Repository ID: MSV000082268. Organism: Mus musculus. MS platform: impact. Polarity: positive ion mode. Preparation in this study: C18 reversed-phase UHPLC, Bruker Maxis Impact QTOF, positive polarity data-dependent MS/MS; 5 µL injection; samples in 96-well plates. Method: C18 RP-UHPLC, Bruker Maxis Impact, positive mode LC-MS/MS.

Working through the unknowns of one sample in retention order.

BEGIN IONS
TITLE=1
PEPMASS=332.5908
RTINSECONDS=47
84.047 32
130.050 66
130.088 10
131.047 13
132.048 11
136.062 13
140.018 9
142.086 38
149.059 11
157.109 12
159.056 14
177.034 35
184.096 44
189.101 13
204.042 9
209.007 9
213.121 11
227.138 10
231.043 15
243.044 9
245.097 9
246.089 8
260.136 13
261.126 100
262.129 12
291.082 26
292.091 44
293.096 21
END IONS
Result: Low-mass fragments fit 130.050 C5H8NO3+.

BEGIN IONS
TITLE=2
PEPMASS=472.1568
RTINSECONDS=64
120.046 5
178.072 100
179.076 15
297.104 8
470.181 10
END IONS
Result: Tentatively 10-Formyldihydrofolate, Nc1nc2c(c(=O)[nH]1)N=C(CN(C=O)c1ccc(C(=O)NC(CCC(=O)O)C(=O)O)cc1)CN2 (C20H21N7O7, [M+H]+). Estimated probability 0.57.
Ranked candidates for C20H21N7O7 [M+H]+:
- 10-Formyldihydrofolate, Nc1nc2c(c(=O)[nH]1)N=C(CN(C=O)c1ccc(C(=O)NC(CCC(=O)O)C(=O)O)cc1)CN2 (57%)
- Nc1nc2c(c(=O)[nH]1)N=C(CNc1ccc(C(=O)NC(CCC(=O)OC=O)C(=O)O)cc1)CN2 (5%)
- none of these (38%)

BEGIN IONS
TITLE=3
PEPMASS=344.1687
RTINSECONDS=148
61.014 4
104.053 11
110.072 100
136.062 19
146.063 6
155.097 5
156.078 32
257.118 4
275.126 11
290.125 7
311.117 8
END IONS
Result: Low-mass fragments fit 136.062 C5H6N5+. Candidate ion formulas, none certain: C14H27NNaO7+ (score 0.10, explains 54%).

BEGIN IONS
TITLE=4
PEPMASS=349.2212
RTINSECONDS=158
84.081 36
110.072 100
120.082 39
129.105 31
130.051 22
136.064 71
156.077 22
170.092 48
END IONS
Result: Low-mass fragments fit 170.092 C7H12N3O2+, 156.077 C6H10N3O2+, 130.051 C5H8NO3+, 110.072 C5H8N3+, 84.081 C5H10N+.

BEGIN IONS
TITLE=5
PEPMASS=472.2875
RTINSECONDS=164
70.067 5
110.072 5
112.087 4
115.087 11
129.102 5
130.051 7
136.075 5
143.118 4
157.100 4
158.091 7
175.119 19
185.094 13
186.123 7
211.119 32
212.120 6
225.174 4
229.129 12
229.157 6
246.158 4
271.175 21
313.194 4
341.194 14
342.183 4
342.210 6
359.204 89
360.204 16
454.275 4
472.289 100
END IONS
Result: Low-mass fragments fit 130.051 C5H8NO3+, 115.087 C5H11N2O+.

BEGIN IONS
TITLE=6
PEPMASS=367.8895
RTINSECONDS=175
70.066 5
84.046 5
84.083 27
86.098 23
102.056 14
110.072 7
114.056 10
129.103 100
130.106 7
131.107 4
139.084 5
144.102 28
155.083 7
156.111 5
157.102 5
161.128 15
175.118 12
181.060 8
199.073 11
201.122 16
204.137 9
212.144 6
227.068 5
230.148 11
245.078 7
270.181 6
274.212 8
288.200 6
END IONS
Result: Low-mass fragments fit 144.102 C7H14NO2+, 129.103 C6H13N2O+, 102.056 C4H8NO2+.

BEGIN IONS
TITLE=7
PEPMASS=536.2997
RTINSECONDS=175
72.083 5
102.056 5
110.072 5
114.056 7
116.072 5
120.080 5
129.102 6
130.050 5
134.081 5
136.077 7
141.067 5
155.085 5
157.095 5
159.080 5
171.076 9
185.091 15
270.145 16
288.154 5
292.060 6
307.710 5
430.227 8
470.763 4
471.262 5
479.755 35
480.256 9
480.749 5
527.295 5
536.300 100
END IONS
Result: Low-mass fragments fit 171.076 C7H11N2O3+, 134.081 C5H12NO3+, 130.050 C5H8NO3+, 120.080 C8H10N+, 114.056 C5H8NO2+.

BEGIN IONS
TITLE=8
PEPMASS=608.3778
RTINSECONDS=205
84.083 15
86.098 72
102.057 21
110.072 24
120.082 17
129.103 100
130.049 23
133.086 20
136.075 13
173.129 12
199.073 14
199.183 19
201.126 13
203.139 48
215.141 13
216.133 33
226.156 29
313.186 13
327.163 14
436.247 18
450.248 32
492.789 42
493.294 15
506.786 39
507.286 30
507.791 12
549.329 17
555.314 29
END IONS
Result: Low-mass fragments fit 173.129 C8H17N2O2+, 133.086 C6H13O3+, 129.103 C6H13N2O+.

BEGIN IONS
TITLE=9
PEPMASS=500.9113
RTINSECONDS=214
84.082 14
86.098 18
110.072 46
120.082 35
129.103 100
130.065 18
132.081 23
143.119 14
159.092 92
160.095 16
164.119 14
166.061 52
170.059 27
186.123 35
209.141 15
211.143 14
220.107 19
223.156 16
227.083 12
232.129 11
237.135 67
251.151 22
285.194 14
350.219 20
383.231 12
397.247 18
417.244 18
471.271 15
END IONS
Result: Low-mass fragments fit 166.061 C7H8N3O2+, 164.119 C9H14N3+, 159.092 C10H11N2+, 143.119 C7H15N2O+, 132.081 C9H10N+, 130.065 C9H8N+, 129.103 C6H13N2O+.

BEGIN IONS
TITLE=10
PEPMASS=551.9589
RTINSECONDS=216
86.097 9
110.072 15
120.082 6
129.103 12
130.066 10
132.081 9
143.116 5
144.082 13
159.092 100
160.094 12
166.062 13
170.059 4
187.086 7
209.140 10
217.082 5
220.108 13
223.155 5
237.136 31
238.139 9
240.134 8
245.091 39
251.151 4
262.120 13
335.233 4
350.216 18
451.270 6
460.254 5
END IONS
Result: Low-mass fragments fit 159.092 C10H11N2+, 132.081 C9H10N+, 130.066 C9H8N+, 129.103 C6H13N2O+, 120.082 C8H10N+, 86.097 C5H12N+.

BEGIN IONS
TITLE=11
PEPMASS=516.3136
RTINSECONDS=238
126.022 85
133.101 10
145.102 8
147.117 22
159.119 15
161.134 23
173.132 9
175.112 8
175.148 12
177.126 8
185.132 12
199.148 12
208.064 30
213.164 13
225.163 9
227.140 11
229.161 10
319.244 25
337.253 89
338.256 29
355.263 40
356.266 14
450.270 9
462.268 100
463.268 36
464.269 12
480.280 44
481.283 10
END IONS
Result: Low-mass fragments fit 147.117 C11H15+, 145.102 C11H13+.

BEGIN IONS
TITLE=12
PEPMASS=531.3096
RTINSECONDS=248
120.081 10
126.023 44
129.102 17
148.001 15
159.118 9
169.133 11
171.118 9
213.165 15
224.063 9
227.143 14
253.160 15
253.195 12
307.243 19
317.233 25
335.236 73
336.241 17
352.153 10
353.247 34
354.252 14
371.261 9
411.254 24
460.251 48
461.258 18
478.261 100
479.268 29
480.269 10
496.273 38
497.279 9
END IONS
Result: Likely formula C26H43NO7S ([M+NH4]+, ion C26H47N2O7S+). Likely class: Steroids and steroid derivatives. A better scan would help confirm this. Estimated probability 0.82.
Ranked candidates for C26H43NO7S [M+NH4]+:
- 7-oxo-taurodeoxycholate, CC(CCC(=O)NCCS(=O)(=O)O)C1CCC2C3C(=O)CC4CC(O)CCC4(C)C3CC(O)C12C (39%)
- none of these (61%)
Peak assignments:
- 496.273 C26H42NO6S+ loss of H2O + NH3
- 461.258 C23H41O7S+ loss of C3H6N2
- 460.251 C26H38NO4S+ loss of H9NO3
- 411.254 C18H39N2O6S+
- 371.261 C21H39O3S+
- 317.233 C17H33O5+
- 253.195 C19H25+
- 253.160 C18H21O+
- 227.143 C16H19O+
- 213.165 C16H21+
- 169.133 C9H17N2O+
- 159.118 C12H15+
- 129.102 C6H13N2O+
- 126.023 C2H8NO3S+
- 120.081 C8H10N+

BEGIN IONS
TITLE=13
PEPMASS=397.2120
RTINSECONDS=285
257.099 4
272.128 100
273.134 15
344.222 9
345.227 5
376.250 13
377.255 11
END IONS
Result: Tentative composition C23H29N2O4+. A better scan would help confirm this. Estimated probability 0.89.
Peak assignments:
- 272.128 C16H18NO3+

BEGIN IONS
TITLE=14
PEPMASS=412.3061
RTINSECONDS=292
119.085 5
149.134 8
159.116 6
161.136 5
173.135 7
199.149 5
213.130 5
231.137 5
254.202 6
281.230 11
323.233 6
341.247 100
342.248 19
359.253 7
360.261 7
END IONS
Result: Tentative composition C23H42NO5+. This ion alone may not settle the call. Estimated probability 0.84.
Peak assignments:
- 341.247 C23H33O2+ loss of H9NO3
- 199.149 C15H19+

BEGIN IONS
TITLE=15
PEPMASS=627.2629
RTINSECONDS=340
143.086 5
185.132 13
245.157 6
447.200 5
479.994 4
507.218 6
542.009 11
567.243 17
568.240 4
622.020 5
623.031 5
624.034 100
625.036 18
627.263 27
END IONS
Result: Mass differences fit C2H4O2 to 567.243. Low-mass fragments fit 143.086 C11H11+.
